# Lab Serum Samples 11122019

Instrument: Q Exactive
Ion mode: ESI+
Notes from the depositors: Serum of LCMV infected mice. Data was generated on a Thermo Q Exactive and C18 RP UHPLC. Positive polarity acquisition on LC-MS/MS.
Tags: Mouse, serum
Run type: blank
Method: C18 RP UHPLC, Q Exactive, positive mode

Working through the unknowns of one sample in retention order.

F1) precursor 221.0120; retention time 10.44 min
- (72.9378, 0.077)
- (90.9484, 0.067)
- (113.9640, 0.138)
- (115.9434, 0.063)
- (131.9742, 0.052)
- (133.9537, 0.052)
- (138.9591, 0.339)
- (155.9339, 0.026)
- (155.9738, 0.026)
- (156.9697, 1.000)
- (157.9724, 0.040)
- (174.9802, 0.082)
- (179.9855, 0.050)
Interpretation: Likely inorganic or metal-containing ion.

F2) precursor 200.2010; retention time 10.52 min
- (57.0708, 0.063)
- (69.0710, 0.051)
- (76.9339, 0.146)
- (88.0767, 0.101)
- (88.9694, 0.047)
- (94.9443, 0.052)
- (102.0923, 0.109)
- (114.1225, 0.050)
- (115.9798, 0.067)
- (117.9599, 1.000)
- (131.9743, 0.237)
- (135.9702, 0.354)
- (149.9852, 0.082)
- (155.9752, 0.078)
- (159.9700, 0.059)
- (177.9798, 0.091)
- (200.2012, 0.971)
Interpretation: Likely formula C12H25NO ([M+H]+, ion C12H26NO+). Some main peaks are unassigned, so the spectrum may be mixed.

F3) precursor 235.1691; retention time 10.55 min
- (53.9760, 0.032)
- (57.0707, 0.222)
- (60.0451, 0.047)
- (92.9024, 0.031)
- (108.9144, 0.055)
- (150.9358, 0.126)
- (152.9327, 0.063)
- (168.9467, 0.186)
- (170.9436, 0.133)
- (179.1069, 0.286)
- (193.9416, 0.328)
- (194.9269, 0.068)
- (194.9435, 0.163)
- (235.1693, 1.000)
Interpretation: The ion is C15H23O2+.

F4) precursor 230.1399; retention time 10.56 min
- (74.0485, 0.044)
- (85.0202, 0.047)
- (148.0874, 0.262) <C8H10N3+ (C4H6N2 lost)>
- (149.0715, 0.068)
- (189.1142, 0.079) <C10H13N4+ (C2H3N lost)>
- (230.1404, 1.000) <precursor>
Interpretation: Tentative composition C12H16N5+.

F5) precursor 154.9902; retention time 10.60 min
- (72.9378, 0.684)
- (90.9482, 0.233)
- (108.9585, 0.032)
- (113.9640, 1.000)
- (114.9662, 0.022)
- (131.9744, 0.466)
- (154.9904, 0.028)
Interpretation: Likely inorganic or metal-containing ion.

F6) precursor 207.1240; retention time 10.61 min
- (66.0346, 0.046) <C4H4N+>
- (72.9380, 0.021)
- (83.0610, 0.229) <C4H7N2+>
- (84.0449, 0.060) <C4H6NO+>
- (113.9642, 0.117)
- (114.9653, 0.031)
- (115.9644, 1.000)
- (116.9724, 0.069)
- (124.0872, 0.219) <C6H10N3+ (C4H5NO lost)>
- (125.0714, 0.036)
- (131.9744, 0.050)
- (132.9756, 0.024)
- (133.9748, 0.406)
- (148.0871, 0.411) <C8H10N3+ (C2H5NO lost)>
- (156.9910, 0.042)
- (165.1137, 0.957) <C8H13N4+ (C2H2O lost)>
- (165.9912, 0.062)
- (166.0975, 0.339) <C8H12N3O+ (C2H3N lost)>
- (166.1173, 0.049)
- (167.1013, 0.022)
- (184.0014, 0.148)
- (190.0989, 0.027)
- (207.1243, 0.333) <precursor>
Interpretation: The ion is C10H15N4O+.

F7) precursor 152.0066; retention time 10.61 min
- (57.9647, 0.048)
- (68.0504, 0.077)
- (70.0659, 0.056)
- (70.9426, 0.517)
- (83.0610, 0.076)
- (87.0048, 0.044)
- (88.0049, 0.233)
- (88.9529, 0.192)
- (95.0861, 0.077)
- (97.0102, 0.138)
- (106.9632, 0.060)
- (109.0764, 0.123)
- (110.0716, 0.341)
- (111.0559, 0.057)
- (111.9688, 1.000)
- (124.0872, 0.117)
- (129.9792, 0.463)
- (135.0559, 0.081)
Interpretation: The ion is C3H3N3NaO3+. Another ion of the same compound would help confirm this. Some main peaks are unassigned, so the spectrum may be mixed.

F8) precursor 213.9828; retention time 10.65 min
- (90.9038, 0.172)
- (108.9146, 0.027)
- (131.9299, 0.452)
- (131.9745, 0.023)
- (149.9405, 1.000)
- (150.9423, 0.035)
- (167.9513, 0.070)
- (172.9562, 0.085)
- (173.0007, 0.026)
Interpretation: Likely inorganic or metal-containing ion.

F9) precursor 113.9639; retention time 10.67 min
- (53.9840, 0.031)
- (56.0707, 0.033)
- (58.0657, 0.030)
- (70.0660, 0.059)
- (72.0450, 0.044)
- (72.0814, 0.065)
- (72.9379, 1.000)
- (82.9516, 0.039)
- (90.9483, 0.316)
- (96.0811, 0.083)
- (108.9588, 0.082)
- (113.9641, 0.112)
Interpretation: Likely inorganic or metal-containing ion.

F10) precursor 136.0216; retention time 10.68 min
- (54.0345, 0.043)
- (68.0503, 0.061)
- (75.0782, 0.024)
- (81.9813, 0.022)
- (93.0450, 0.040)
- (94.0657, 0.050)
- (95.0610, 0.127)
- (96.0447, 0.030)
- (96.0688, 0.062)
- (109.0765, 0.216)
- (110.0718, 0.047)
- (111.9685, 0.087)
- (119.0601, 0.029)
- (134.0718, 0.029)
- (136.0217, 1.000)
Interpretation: No confident formula. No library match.

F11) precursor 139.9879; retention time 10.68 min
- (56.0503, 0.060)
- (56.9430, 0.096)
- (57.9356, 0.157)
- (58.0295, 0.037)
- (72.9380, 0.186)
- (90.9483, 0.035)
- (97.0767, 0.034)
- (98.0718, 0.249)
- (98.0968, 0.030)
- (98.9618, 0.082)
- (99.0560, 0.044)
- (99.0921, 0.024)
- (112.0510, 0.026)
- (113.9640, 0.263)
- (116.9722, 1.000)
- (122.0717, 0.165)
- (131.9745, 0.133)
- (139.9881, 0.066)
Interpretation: Likely inorganic or metal-containing ion.

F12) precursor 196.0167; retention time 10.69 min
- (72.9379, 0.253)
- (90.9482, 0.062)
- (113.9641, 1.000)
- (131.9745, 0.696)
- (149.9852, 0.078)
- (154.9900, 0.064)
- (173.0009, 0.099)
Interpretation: Likely inorganic or metal-containing ion.

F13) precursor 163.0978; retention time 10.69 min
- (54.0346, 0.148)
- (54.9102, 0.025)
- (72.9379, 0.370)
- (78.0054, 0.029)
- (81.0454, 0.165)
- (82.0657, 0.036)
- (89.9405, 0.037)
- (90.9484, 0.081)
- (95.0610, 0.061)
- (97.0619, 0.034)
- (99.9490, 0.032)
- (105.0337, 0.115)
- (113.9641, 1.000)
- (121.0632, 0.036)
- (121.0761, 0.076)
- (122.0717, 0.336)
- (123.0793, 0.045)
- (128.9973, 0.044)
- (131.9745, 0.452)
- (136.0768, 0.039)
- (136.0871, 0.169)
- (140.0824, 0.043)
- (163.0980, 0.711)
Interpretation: The ion is C8H11N4+. Some main peaks are unassigned, so the spectrum may be mixed.

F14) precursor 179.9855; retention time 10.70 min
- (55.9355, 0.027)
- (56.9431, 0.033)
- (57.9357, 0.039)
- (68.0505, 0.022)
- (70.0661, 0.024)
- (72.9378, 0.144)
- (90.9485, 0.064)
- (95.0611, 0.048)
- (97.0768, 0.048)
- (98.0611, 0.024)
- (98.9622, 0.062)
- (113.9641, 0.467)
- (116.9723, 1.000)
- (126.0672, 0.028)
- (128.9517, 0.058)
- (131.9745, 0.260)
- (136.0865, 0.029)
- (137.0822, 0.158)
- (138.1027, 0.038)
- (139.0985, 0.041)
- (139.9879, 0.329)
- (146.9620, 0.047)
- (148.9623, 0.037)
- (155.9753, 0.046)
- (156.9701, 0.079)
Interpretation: Likely iron adduct ion: FeC5H6N3O+.

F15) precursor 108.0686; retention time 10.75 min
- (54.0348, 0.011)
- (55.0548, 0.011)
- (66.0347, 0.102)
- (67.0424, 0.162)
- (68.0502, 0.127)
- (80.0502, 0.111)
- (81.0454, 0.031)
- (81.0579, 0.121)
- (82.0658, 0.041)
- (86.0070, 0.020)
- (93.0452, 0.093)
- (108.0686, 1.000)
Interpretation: Losses from the precursor: HCN to 81.0579. By mass alone: 93.0452 C5H5N2+, 81.0454 C4H5N2+, 80.0502 C5H6N+, 68.0502 C4H6N+, 66.0347 C4H4N+. No confident formula. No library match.
